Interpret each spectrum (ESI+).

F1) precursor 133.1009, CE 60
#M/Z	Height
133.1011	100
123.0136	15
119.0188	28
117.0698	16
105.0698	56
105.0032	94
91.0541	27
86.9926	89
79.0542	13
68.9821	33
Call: Ion formula C10H13+; adduct and structure open. Possibly formed in the source. Much of the strong signal is not assigned to this ion. The spectrum may be mixed. Eluted at 6.4 min.

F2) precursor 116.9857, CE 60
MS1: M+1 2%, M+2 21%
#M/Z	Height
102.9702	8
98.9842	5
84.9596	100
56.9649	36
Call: Reads as inorganic or metal-containing ion. Estimated probability 0.80. Eluted at 6.2 min.

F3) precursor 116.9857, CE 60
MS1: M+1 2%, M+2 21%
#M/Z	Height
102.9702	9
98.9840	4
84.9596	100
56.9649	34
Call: Reads as inorganic or metal-containing ion. Estimated probability 0.80. Eluted at 6.3 min.

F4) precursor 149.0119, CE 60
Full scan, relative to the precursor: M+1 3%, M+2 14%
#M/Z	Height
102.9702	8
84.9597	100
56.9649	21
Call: Probably not a sample metabolite as such: calcium adduct ion, CaC3H9O4+. Estimated probability 0.96. Eluted at 6.1 min.

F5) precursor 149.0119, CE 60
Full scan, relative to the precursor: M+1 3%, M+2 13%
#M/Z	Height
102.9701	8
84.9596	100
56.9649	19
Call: Probably not a sample metabolite as such: calcium adduct ion, CaC3H9O4+. Estimated probability 0.96. Eluted at 6.2 min.

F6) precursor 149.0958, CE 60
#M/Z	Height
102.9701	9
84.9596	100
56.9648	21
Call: Tentative composition C10H13O+. Much of the strong signal is not assigned to this ion. The spectrum may be mixed. Eluted at 6.4 min.

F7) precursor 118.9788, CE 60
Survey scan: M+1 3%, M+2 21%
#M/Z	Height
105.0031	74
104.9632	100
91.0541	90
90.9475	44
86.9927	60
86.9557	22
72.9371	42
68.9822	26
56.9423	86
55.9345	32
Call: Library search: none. Formula: undetermined. Neutral losses: C2H4 to 90.9475, C2H6O to 72.9371. Eluted at 6.4 min.

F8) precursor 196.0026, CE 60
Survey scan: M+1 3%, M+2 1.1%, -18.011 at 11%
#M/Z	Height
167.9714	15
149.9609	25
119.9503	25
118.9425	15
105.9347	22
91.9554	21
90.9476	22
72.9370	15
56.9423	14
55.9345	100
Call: Reads as inorganic or metal-containing ion. Estimated probability 0.80. Eluted at 6.1 min.

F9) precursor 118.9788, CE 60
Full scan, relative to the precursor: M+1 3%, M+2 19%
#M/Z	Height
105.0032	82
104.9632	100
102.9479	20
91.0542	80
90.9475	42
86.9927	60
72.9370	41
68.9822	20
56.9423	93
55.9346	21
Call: Reads as inorganic or metal-containing ion. Estimated probability 0.80. Eluted at 6.1 min.

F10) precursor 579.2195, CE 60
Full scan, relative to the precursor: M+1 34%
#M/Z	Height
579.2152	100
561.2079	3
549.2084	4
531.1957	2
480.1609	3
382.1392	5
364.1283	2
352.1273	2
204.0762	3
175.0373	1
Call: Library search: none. Formula: undetermined. Neutral losses: CH2O to 549.2084. Eluted at 6.1 min.

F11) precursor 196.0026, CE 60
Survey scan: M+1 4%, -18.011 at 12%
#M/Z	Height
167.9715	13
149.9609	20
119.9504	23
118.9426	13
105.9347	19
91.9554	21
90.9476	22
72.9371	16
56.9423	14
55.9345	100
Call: Reads as inorganic or metal-containing ion. Estimated probability 0.80. Eluted at 6.3 min.

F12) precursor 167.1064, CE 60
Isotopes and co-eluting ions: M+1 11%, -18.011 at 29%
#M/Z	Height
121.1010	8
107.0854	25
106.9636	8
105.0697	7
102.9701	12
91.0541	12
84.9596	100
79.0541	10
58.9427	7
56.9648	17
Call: Ion C10H15O2+, likely [M+H]+ of C10H14O2; structure open. Much of the strong signal is not assigned to this ion. Eluted at 6.1 min.

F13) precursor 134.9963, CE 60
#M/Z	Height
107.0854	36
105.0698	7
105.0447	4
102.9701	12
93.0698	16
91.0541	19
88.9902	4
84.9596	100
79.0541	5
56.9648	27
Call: Probably not a sample metabolite as such: calcium adduct ion, CaC2H7O4+. Estimated probability 0.78. The spectrum may be mixed. Eluted at 6.1 min.

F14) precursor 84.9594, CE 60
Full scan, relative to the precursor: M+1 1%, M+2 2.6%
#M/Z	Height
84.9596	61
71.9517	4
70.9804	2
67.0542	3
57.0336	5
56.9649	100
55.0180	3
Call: Reads as inorganic or metal-containing ion. Estimated probability 0.80. Eluted at 6.4 min.

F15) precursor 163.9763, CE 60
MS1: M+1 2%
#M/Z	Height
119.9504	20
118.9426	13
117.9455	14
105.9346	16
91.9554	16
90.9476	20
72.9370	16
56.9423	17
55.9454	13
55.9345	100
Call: Reads as inorganic or metal-containing ion. Estimated probability 0.80. Eluted at 6.3 min.

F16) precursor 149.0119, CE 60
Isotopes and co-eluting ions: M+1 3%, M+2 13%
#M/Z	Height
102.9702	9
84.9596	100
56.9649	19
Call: Probably not a sample metabolite as such: calcium adduct ion, CaC3H9O4+. Estimated probability 0.96. Eluted at 6.4 min.

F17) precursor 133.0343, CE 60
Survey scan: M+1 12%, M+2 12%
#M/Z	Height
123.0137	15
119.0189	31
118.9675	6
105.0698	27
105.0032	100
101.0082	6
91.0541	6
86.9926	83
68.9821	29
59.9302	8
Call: Probably not a sample metabolite as such: magnesium adduct ion, MgC3H9O4+. Estimated probability 0.97. Eluted at 6.2 min.

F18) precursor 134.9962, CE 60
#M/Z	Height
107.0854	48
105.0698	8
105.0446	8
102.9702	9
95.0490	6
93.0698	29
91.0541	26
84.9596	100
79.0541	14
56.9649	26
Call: Reads as inorganic or metal-containing ion. Estimated probability 0.80. The spectrum may be mixed. Eluted at 6.4 min.

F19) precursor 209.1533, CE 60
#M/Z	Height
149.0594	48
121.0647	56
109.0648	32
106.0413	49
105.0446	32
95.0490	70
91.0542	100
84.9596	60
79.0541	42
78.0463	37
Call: Main product ions: 121.0647 C8H9O+, 109.0648 C7H9O+, 95.0490 C6H7O+, 91.0542 C7H7+, 79.0541 C6H7+. Ion C13H21O2+, likely [M+H]+ of C13H20O2; structure open. Estimated probability 0.72. The spectrum may be mixed. Eluted at 6.1 min.
Structure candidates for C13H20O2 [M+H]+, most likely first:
- CC(=O)C=CC12OC1(C)CCCC2(C)C: 7%
- hydroxy-beta-ionone, CC(=O)C=CC1=C(C)CC(O)CC1(C)C: 6%
- something else: 87%

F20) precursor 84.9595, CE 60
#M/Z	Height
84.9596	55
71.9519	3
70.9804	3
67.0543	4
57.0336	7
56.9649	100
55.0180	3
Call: Reads as inorganic or metal-containing ion. Estimated probability 0.80. Eluted at 6.3 min.

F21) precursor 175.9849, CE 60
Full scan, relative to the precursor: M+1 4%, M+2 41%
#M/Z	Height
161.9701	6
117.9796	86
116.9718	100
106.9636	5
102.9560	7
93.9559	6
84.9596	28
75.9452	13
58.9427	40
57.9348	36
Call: Reads as inorganic or metal-containing ion. Estimated probability 0.80. Eluted at 6.4 min.

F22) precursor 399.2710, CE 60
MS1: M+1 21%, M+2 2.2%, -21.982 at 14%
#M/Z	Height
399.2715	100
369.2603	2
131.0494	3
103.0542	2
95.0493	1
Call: Tentative composition C20H40NaO6+. A better scan would help confirm this. Estimated probability 0.90. Eluted at 6.3 min.

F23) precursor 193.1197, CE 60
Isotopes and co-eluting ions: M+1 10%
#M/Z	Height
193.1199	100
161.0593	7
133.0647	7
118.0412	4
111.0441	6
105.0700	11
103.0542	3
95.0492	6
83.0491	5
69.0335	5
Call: Ion C10H18NaO2+, likely [M+Na]+ of C10H18O2; structure open. Estimated probability 0.72. Eluted at 6.3 min.
Structure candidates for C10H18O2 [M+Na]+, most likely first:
- Sobrerol, CC1=CCC(C(C)(C)O)CC1O: 40%
- 2-exo-hydroxy-1,8-cineole, CC1(C)OC2(C)CCC1CC2O: 7%
- 1,7,7-trimethylbicyclo[2.2.1]heptane-2,3-diol, CC1(C)C2CCC1(C)C(O)C2O: 4%
- 2-[(1S)-4-(hydroxymethyl)cyclohex-3-en-1-yl]propan-2-ol, CC(C)(O)C1CC=C(CO)CC1: 3%
- CC1(C)C2CC(O)C(C)(O)C1C2: 3%
- something else: 43%

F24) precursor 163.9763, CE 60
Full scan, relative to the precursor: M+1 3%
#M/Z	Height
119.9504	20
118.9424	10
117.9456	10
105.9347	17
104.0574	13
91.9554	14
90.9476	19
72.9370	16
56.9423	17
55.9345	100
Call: Reads as inorganic or metal-containing ion. Estimated probability 0.80. Eluted at 6.2 min.

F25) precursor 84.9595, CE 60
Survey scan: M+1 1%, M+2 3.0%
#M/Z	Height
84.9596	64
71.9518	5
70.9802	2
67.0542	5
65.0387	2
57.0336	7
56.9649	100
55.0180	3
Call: Reads as inorganic or metal-containing ion. Estimated probability 0.80. Eluted at 6.1 min.

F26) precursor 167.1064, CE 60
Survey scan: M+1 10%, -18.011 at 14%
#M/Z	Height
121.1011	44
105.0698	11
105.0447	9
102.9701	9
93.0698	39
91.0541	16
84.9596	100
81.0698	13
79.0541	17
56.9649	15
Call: Ion C10H15O2+, likely [M+H]+ of C10H14O2; structure open. Estimated probability 0.87. Eluted at 6.4 min.

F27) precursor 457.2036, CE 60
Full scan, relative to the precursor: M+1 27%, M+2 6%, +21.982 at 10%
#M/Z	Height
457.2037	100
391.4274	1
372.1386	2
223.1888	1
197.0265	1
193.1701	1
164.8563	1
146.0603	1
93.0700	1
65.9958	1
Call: Tentative composition C20H34NaO10+. Another ion of the same compound would help confirm this. Eluted at 6.1 min.

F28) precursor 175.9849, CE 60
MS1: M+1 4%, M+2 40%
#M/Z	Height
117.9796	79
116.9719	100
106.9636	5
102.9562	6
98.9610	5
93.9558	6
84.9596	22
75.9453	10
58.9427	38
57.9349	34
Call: Reads as inorganic or metal-containing ion. Estimated probability 0.80. Eluted at 6.1 min.

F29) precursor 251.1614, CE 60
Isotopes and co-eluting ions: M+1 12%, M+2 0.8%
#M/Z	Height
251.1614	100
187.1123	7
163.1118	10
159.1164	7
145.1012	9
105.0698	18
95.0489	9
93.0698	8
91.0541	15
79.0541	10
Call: Tentative composition C13H24NaO3+. Estimated probability 0.74. Eluted at 6.1 min.

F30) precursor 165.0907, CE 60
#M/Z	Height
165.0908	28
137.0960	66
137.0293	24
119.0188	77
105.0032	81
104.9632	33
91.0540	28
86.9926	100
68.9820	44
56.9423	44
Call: Ion formula C10H13O2+; adduct and structure open. A better scan would help confirm this. Much of the strong signal is not assigned to this ion. The spectrum may be mixed. Eluted at 6.3 min.

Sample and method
Organism or sample type: Quercus ilex
MS platform: Thermo Q Exactive Orbitrap
Method: positive mode
Material: leaf
Treatment: combined stress (P. cinnamomi inoculation plus drought)
Time: day 12
This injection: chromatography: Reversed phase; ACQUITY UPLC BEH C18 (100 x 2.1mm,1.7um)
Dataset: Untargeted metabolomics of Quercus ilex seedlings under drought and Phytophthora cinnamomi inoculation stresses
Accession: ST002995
